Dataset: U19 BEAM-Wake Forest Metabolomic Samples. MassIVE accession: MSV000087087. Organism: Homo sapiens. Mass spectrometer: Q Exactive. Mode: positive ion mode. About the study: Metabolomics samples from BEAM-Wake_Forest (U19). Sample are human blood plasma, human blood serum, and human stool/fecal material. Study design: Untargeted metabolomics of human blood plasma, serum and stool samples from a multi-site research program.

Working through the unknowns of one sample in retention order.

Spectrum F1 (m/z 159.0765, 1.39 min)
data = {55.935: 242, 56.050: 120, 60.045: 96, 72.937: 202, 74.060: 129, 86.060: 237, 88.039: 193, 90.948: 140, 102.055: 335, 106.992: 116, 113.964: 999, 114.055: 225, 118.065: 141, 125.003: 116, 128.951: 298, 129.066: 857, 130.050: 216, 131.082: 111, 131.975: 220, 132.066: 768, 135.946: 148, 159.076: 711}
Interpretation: Composition C6H11N2O3+; not identified further.
Fragment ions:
  56.050 C3H6N+ (loss of C3H5NO3)
  60.045 C2H6NO+ (loss of C4H5NO2)
  74.060 C3H8NO+ (loss of C3H3NO2)
  86.060 C4H8NO+ (loss of C2H3NO2)
  88.039 C3H6NO2+ (loss of C3H5NO)
  102.055 C4H8NO2+ (loss of C2H3NO)
  114.055 C5H8NO2+ (loss of CH3NO)
  129.066 C5H9N2O2+ (loss of CH2O)
  130.050 C5H8NO3+ (loss of CH3N)
  131.082 C5H11N2O2+ (loss of CO)
  132.066 C5H10NO3+ (loss of HCN)
  159.076 C6H11N2O3+ precursor

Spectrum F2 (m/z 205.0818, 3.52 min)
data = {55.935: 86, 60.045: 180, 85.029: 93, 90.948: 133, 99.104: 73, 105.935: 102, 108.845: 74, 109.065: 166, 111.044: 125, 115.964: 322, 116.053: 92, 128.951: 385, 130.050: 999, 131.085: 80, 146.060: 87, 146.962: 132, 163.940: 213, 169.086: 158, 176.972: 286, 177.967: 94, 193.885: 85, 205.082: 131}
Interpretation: Losses from the precursor: C2H5NO2 to 130.050. Small ions: 169.086 C9H13O3+, 130.050 C5H8NO3+, 109.065 C7H9O+, 85.029 C4H5O2+, 60.045 C2H6NO+.

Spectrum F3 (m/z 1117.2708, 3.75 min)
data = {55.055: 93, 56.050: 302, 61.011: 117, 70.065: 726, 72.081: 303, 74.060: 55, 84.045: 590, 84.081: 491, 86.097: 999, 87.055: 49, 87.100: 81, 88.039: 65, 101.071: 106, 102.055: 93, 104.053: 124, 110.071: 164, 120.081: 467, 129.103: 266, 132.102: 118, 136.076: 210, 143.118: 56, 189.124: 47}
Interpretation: Small ions: 143.118 C7H15N2O+, 136.076 C8H10NO+, 132.102 C6H14NO2+, 129.103 C6H13N2O+, 120.081 C8H10N+, 110.071 C5H8N3+, 102.055 C4H8NO2+, 101.071 C4H9N2O+, 88.039 C3H6NO2+, 86.097 C5H12N+, 84.081 C5H10N+, 84.045 C4H6NO+, 74.060 C3H8NO+, 72.081 C4H10N+, 70.065 C4H8N+, 56.050 C3H6N+, 55.055 C4H7+.

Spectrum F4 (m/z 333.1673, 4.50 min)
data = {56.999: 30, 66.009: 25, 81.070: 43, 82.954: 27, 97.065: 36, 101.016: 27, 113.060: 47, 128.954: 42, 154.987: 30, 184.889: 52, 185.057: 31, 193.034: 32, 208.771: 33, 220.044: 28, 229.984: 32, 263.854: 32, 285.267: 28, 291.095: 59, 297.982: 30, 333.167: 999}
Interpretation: Tentative composition C17H26NaO5+. This ion alone may not settle the call.

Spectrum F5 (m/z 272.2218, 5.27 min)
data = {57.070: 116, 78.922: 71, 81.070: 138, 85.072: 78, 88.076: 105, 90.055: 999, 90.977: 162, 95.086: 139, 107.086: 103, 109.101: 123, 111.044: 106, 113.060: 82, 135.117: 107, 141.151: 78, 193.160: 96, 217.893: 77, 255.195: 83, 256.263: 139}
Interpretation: Composition C15H30NO3+; not identified further. Class: Carboxylic acids and derivatives.
Fragment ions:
  57.070 C4H9+
  81.070 C6H9+ (loss of C9H21NO3)
  88.076 C4H10NO+ (loss of C11H20O2)
  90.055 C3H8NO2+ (loss of C12H22O)
  95.086 C7H11+ (loss of C8H19NO3)
  107.086 C8H11+ (loss of C7H19NO3)
  109.101 C8H13+ (loss of C7H17NO3)
  111.044 C6H7O2+ (loss of C9H23NO)
  113.060 C6H9O2+ (loss of C9H21NO)
  135.117 C10H15+ (loss of C5H15NO3)
  255.195 C15H27O3+ (loss of NH3)
Possible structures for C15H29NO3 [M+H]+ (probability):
  2-(dodecanoylamino)propanoic acid, CCCCCCCCCCCC(=O)NC(C)C(=O)O (11%)
  N-Dodecanoyl-N-methylglycine, CCCCCCCCCCCC(=O)N(C)CC(=O)O (8%)
  something else (81%)

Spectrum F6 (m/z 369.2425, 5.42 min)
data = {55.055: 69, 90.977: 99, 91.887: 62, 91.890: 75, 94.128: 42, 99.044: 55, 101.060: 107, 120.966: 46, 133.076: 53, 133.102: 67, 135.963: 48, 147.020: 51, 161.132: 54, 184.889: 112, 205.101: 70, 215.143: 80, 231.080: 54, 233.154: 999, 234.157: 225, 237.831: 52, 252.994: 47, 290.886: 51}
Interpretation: Formula candidates: C24H33O3+, score 0.67. Under C24H33O3+: fragments: 233.154 C15H21O2+, 215.143 C15H19O+, 161.132 C12H17+, 133.102 C10H13+, 101.060 C5H9O2+, 99.044 C5H7O2+, 55.055 C4H7+.

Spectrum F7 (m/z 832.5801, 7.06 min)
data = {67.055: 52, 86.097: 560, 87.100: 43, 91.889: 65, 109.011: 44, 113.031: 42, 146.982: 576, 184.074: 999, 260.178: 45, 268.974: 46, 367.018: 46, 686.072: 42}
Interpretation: Tentative composition C46H84NNaO8P+.
Fragment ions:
  67.055 C5H7+
  86.097 C5H12N+
  146.982 C2H5NaO4P+
